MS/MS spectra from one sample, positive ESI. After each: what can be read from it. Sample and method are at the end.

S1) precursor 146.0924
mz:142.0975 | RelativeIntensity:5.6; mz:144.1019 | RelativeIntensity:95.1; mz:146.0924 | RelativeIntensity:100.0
The ion is C5H12N3O2+. A better scan would help confirm this.

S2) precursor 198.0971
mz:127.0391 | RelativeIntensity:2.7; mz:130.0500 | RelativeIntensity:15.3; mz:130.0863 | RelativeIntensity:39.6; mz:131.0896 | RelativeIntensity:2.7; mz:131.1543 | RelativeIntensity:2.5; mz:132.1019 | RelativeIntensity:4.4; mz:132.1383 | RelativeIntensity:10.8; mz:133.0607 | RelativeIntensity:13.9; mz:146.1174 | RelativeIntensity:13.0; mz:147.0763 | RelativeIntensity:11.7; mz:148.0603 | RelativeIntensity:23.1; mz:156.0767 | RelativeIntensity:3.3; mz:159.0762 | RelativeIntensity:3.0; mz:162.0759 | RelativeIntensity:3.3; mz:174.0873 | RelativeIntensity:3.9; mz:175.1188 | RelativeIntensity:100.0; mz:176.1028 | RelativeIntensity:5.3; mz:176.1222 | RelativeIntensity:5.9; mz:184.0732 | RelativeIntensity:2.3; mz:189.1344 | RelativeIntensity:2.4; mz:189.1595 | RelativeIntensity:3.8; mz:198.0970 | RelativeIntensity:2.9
Best ion formula, uncertain: C6H16NO6+. Much of the strong signal is not assigned to this ion.

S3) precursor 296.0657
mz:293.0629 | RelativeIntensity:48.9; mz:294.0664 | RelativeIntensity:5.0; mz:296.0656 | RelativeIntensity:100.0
The ion is C8H20KNO6P+. A better scan would help confirm this.
